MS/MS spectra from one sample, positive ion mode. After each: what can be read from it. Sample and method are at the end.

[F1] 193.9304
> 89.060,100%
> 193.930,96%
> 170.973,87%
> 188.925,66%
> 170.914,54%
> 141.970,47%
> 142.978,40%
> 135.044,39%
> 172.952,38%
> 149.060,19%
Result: Likely inorganic or metal-containing ion. Elutes at 1.3 min.

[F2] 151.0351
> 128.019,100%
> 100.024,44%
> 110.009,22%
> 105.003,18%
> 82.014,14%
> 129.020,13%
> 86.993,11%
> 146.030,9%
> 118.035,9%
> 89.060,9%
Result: Probably not a sample metabolite as such: magnesium adduct ion, MgC5H7N2O2+. Elutes at 1.3 min.

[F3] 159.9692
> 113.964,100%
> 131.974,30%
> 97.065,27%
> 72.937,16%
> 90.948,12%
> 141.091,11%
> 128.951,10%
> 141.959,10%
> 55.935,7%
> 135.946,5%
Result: Likely inorganic or metal-containing ion. Elutes at 1.3 min.

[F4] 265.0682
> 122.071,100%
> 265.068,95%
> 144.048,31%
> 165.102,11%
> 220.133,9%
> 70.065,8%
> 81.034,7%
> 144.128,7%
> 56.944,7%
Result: Composition C11H14NaO6+; not identified further. Another ion of the same compound would help confirm this. Elutes at 1.3 min.

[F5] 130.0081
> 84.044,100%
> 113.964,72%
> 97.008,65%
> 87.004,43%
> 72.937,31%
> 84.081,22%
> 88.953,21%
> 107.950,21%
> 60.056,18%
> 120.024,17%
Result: Formula: undetermined. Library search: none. Elutes at 1.3 min.

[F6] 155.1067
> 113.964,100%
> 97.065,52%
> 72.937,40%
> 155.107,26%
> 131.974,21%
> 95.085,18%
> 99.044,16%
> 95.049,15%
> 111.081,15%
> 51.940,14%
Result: C9H15O2+; most likely C9H14O2 as [M+H]+. No structure assigned. Elutes at 1.3 min.

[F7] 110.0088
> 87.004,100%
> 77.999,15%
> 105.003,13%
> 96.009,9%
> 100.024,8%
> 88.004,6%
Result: Probably not a sample metabolite as such: magnesium adduct ion, MgC3H4NO2+. Elutes at 1.3 min.

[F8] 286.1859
> 87.044,100% [C4H7O2+]
> 219.123,17% [C10H19O5+]
> 131.071,15% [C6H11O3+]
> 88.047,6%
Result: C11H28NO7+; most likely C11H24O7 as [M+NH4]+. No structure assigned. Elutes at 1.3 min.
Possible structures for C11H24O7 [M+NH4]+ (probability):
- COC(O)COCCOCCOCCOCCO (0.15)
- other (0.85)

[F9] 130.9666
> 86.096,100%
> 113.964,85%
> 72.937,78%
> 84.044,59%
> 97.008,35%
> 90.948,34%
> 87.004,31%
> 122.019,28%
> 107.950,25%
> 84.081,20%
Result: Probably not a sample metabolite as such: iron adduct ion, FeC2H5NO2+. Elutes at 1.4 min.

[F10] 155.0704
> 113.964,100%
> 97.065,41% [C6H9O+]
> 72.937,39%
> 81.070,36% [C6H9+]
> 95.049,36% [C6H7O+]
> 67.055,36% [C5H7+]
> 111.044,29% [C6H7O2+]
> 131.974,29%
> 109.065,25% [C7H9O+]
> 149.961,18%
Result: Composition C8H11O3+; not identified further. Elutes at 1.4 min.

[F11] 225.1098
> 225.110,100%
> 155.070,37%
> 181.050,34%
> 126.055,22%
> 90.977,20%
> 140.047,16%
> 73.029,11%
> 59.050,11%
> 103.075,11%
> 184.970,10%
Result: Tentative composition C10H18NaO4+. A better scan would help confirm this. Elutes at 1.4 min.

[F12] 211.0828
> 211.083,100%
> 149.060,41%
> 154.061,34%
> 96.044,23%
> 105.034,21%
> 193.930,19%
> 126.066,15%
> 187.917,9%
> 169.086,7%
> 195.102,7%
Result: C8H11N4O3+; most likely C8H10N4O3 as [M+H]+. No structure assigned. Elutes at 1.4 min.

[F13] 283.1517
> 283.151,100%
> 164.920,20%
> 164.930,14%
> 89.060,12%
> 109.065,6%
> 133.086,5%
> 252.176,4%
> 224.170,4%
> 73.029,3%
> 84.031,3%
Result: By mass alone: 133.086 C6H13O3+, 89.060 C4H9O2+, 73.029 C3H5O2+. Often a marker: 133.086 (polyethylene glycol unit), 89.060 (polyethylene glycol unit); isomers are possible. Formula: undetermined. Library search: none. Elutes at 1.4 min.

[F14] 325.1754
> 325.176,100% [C16H25N2O5+ precursor]
> 225.123,52% [C11H17N2O3+]
> 125.071,34% [C6H9N2O+]
> 101.060,13% [C5H9O2+]
> 226.127,7%
> 200.092,6% [C9H14NO4+]
> 312.203,5%
> 163.842,5%
> 70.066,5% [C4H8N+]
> 131.138,5%
Result: C16H25N2O5+; most likely C16H24N2O5 as [M+H]+. No structure assigned. A better scan would help confirm this. Elutes at 1.4 min.

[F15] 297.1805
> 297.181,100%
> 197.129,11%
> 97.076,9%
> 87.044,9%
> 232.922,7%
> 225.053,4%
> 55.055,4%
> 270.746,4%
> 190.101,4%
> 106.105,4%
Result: Tentative composition C15H25N2O4+. Elutes at 1.4 min.

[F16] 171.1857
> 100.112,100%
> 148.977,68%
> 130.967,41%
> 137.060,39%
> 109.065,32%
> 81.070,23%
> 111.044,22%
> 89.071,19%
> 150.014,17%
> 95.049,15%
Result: Composition C10H23N2+; not identified further. A better scan would help confirm this. Some main peaks are unassigned, so the spectrum may be mixed. Elutes at 1.5 min.

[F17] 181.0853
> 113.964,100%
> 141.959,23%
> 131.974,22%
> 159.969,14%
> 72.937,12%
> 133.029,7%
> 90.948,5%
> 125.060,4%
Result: Likely inorganic or metal-containing ion. Elutes at 1.5 min.

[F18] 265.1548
> 120.081,100% [C8H10N+]
> 122.071,31%
> 265.155,26% [C14H21N2O3+ precursor]
> 96.044,8% [C5H6NO+]
> 121.084,7%
> 144.048,7%
> 219.149,7% [C13H19N2O+]
Result: [M+H]+ of C14H20N2O3; probably Phenylalanylvaline, CC(C)C(NC(=O)C(N)Cc1ccccc1)C(=O)O or a near isomer. Likely class: Carboxylic acids and derivatives. Elutes at 1.5 min.
Possible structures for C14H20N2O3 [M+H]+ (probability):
- Phenylalanylvaline, CC(C)C(NC(=O)C(N)Cc1ccccc1)C(=O)O (0.87)
- other (0.13)

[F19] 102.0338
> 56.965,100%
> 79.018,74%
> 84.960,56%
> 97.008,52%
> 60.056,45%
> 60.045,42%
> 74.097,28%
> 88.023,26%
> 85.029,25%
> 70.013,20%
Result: Formula: undetermined. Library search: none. Elutes at 1.5 min.

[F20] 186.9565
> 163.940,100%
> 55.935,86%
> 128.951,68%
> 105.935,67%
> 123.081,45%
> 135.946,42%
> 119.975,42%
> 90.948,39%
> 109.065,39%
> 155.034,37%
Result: Probably not a sample metabolite as such: iron adduct ion, FeC4H5NO4+. Elutes at 1.5 min.

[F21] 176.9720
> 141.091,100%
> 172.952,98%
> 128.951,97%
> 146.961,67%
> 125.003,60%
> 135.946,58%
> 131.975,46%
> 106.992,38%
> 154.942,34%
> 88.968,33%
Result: Likely inorganic or metal-containing ion. Elutes at 1.5 min.

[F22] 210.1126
> 210.113,100% [C11H16NO3+ precursor]
> 149.060,94% [C9H9O2+]
> 105.034,46% [C7H5O+]
> 96.044,33% [C5H6NO+]
> 193.930,33%
> 193.097,18%
> 187.917,14%
> 110.060,12% [C6H8NO+]
> 188.925,12%
> 113.964,12%
Result: Composition C11H16NO3+; not identified further. A better scan would help confirm this. Elutes at 1.6 min.

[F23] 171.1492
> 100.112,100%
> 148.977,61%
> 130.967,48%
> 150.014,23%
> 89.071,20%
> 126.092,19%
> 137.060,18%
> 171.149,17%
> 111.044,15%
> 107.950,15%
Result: Tentative composition C9H19N2O+. Some main peaks are unassigned, so the spectrum may be mixed. Elutes at 1.6 min.

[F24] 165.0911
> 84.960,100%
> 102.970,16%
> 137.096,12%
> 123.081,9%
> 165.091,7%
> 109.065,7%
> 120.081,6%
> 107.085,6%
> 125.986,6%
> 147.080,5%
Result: Composition C10H13O2+; not identified further. May be an in-source fragment. Some main peaks are unassigned, so the spectrum may be mixed. Elutes at 1.6 min.

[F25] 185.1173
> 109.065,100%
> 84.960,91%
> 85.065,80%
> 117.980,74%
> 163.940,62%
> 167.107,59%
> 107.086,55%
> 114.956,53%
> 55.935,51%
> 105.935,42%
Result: C10H17O3+; most likely C10H16O3 as [M+H]+. No structure assigned. Some main peaks are unassigned, so the spectrum may be mixed. Elutes at 1.6 min.

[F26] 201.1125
> 99.044,100% [C5H7O2+]
> 183.102,48% [C10H15O3+]
> 165.091,26% [C10H13O2+]
> 131.974,23%
> 127.076,22% [C7H11O2+]
> 155.107,18% [C9H15O2+]
> 137.096,18% [C9H13O+]
> 141.091,17% [C8H13O2+]
> 123.081,14% [C8H11O+]
> 115.979,12%
Result: C10H17O4+; most likely C10H16O4 as [M+H]+. No structure assigned. Elutes at 1.6 min.
Possible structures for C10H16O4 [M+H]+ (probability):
- 6,9-dioxo-decanoic acid, CC(=O)CCC(=O)CCCCC(=O)O (0.31)
- other (0.69)

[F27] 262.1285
> 164.921,100%
> 164.930,66%
> 156.102,49% [C8H14NO2+]
> 220.118,48% [C9H18NO5+]
> 202.108,41% [C9H16NO4+]
> 144.102,32% [C7H14NO2+]
> 184.097,15% [C9H14NO3+]
> 262.128,14% [C11H20NO6+ precursor]
> 100.076,14% [C5H10NO+]
> 142.948,14%
Result: Composition C11H20NO6+; not identified further. Likely class: Carboxylic acids and derivatives. A better scan would help confirm this. Elutes at 1.6 min.

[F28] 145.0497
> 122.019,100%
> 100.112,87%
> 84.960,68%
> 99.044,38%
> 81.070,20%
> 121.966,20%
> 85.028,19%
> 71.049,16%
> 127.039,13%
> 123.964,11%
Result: Composition C6H9O4+; not identified further. Some main peaks are unassigned, so the spectrum may be mixed. Elutes at 1.6 min.

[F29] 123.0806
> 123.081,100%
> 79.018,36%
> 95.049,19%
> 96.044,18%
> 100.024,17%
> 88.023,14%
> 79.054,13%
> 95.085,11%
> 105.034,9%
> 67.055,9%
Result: C8H11O+; most likely C8H10O as [M+H]+. No structure assigned. Elutes at 1.6 min.

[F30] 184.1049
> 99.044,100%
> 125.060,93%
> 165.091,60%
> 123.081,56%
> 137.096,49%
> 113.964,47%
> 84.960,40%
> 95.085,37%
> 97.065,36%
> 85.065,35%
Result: C10H15O3+; most likely C10H14O3 as [M+H]+. No structure assigned. What was isolated is the M+1 isotope of that ion. Elutes at 1.7 min.

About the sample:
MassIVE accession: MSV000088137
